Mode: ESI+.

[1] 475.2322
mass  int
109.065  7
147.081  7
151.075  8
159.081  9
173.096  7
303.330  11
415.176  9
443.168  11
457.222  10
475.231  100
Ion formula probably C26H35O8+. Confidence 0.64. Elutes at 613 s.
Peak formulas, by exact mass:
- 475.231 C26H35O8+ precursor
- 415.176 C23H27O7+ loss of C3H8O
- 173.096 C12H13O+
- 159.081 C11H11O+
- 151.075 C9H11O2+
- 147.081 C10H11O+
- 109.065 C7H9O+

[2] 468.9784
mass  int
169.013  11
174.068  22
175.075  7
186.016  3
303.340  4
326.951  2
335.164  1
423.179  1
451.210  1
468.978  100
By mass alone: 169.013 C7H5O5+. No confident formula. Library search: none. Elutes at 586 s.

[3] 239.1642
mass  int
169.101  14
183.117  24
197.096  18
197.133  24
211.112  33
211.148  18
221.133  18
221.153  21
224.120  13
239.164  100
Ion formula probably C14H23O3+. Elutes at 675 s.

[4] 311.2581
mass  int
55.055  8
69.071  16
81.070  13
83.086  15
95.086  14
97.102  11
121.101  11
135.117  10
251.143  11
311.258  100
Ion C19H35O3+, likely [M+H-H2O]+ of C19H36O4; structure open. Likely class: Glycerolipids. Confidence 0.84. Elutes at 706 s.
Peak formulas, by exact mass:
- 311.258 C19H35O3+ precursor
- 135.117 C10H15+
- 121.101 C9H13+
- 97.102 C7H13+
- 95.086 C7H11+
- 83.086 C6H11+
- 81.070 C6H9+
- 69.071 C5H9+
- 55.055 C4H7+

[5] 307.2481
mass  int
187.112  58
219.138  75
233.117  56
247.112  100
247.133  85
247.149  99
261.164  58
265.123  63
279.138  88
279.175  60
Ion formula probably C16H35O5+. The call may need more than this one scan. Elutes at 662 s.

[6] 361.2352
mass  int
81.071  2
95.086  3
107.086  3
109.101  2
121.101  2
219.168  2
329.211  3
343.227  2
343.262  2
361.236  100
Ion formula probably C20H34NaO4+. Another ion of the same compound would help confirm this. Confidence 0.60. Elutes at 754 s.
Peak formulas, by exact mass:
- 361.236 C20H34NaO4+ precursor
- 121.101 C9H13+
- 109.101 C8H13+
- 107.086 C8H11+
- 95.086 C7H11+
- 81.071 C6H9+

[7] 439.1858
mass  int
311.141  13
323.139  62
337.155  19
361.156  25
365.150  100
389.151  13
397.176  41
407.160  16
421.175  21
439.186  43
Ion C24H27N2O6+, likely [M+H]+ of C24H26N2O6; structure open. Confidence 0.86. Elutes at 601 s.
Peak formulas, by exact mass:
- 439.186 C24H27N2O6+ precursor
- 407.160 C23H23N2O5+ loss of CH4O
- 397.176 C22H25N2O5+ loss of C2H2O
- 389.151 C23H21N2O4+ loss of CH6O2
- 365.150 C21H21N2O4+ loss of C3H6O2
- 361.156 C22H21N2O3+ loss of C2H6O3
- 337.155 C20H21N2O3+
- 323.139 C19H19N2O3+

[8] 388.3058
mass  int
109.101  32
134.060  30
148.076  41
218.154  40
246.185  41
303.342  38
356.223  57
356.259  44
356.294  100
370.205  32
Ion formula probably C21H42NO5+. The call may need more than this one scan. Elutes at 764 s.

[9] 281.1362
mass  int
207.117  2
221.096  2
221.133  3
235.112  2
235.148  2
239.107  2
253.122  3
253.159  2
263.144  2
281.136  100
No confident formula. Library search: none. Elutes at 595 s.

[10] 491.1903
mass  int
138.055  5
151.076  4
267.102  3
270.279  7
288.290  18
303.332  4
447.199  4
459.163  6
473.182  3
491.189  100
Neutral losses: H2O to 473.182. By mass alone: 138.055 C7H8NO2+. No confident formula. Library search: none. Elutes at 591 s.

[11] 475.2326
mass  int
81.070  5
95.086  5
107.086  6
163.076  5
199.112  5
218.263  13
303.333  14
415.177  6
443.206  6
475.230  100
Neutral losses: CH4O to 443.206. By mass alone: 107.086 C8H11+, 95.086 C7H11+, 81.070 C6H9+. No confident formula. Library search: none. Elutes at 643 s.

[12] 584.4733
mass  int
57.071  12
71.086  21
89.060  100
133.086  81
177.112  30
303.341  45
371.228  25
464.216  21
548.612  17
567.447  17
[M+NH4]+ of C30H62O9; a weak lead is CCCCCCCCCCCCCCOCCOCCOCCOCCOCCOCCOCCOCCO or something close to it. Likely class: Organooxygen compounds. Confidence 0.67. Elutes at 815 s.
Peak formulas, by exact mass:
- 567.447 C30H63O9+ loss of NH3
- 371.228 C16H35O9+
- 177.112 C8H17O4+
- 133.086 C6H13O3+
- 89.060 C4H9O2+
- 71.086 C5H11+
- 57.071 C4H9+
Structure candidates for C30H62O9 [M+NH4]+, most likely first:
- CCCCCCCCCCCCCCOCCOCCOCCOCCOCCOCCOCCOCCO (0.67)
- something else (0.33)

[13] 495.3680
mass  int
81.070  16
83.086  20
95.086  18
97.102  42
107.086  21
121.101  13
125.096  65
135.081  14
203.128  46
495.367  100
Ion formula probably C29H51O6+. Confidence 0.62. Elutes at 787 s.
Peak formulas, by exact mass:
- 495.367 C29H51O6+ precursor
- 203.128 C10H19O4+
- 135.081 C9H11O+
- 125.096 C8H13O+
- 121.101 C9H13+
- 107.086 C8H11+
- 97.102 C7H13+
- 95.086 C7H11+
- 83.086 C6H11+
- 81.070 C6H9+

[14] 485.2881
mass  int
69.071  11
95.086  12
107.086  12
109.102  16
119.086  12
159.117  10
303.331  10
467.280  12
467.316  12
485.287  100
Ion formula probably C22H46O9P+. Another ion of the same compound would help confirm this. Confidence 0.56. Elutes at 758 s.
Peak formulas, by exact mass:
- 485.287 C22H46O9P+ precursor
- 159.117 C12H15+
- 119.086 C9H11+
- 109.102 C8H13+
- 107.086 C8H11+
- 95.086 C7H11+
- 69.071 C5H9+

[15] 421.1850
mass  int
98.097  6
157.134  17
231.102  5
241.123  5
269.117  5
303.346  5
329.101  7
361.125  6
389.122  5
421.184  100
Neutral losses: C6H12O6 to 241.123. By mass alone: 157.134 C8H17N2O+, 98.097 C6H12N+. No confident formula. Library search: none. Elutes at 545 s.

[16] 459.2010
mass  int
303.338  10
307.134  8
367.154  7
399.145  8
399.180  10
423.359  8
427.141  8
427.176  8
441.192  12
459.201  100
Ion formula probably C25H31O8+. Confidence 0.81. Elutes at 544 s.
Peak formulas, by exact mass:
- 459.201 C25H31O8+ precursor
- 441.192 C25H29O7+ loss of H2O
- 427.176 C24H27O7+ loss of CH4O
- 399.180 C23H27O6+ loss of C2H4O2
- 399.145 C22H23O7+ loss of C3H8O
- 367.154 C22H23O5+ loss of C3H8O3
- 307.134 C20H19O3+

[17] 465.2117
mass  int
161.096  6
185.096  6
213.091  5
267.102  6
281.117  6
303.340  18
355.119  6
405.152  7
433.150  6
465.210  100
No confident formula. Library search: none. Elutes at 566 s.

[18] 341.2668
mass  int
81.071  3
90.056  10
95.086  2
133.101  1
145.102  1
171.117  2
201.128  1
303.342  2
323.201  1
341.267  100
By mass alone: 133.101 C10H13+, 95.086 C7H11+, 90.056 C3H8NO2+. No confident formula. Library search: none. Elutes at 777 s.

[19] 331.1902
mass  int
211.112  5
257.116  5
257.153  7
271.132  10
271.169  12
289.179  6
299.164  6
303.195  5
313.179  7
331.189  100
Neutral losses: CH4O to 299.164, C2H2O to 289.179, C2H4O2 to 271.169. No confident formula. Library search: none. Elutes at 685 s.

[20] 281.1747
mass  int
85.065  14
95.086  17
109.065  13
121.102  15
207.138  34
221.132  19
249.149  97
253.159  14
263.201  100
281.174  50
Composition C16H25O4+; not identified further. Confidence 1.00. Elutes at 728 s.
Peak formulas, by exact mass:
- 281.174 C16H25O4+ precursor
- 249.149 C15H21O3+ loss of CH4O
- 207.138 C13H19O2+ loss of C3H6O2
- 121.102 C9H13+
- 109.065 C7H9O+
- 95.086 C7H11+
- 85.065 C5H9O+

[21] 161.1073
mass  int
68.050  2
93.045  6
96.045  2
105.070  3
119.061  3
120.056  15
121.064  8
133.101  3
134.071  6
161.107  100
Ion formula probably C10H13N2+. Elutes at 840 s.

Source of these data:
Listed for the study as a whole: Synechococcus, environmental samples
Instrument: Orbitrap QExactive HF
Preparation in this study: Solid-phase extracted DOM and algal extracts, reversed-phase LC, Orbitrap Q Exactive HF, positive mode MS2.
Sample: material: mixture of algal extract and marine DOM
Study: DOM Interlab-LCMS 2021 - lab15
MassIVE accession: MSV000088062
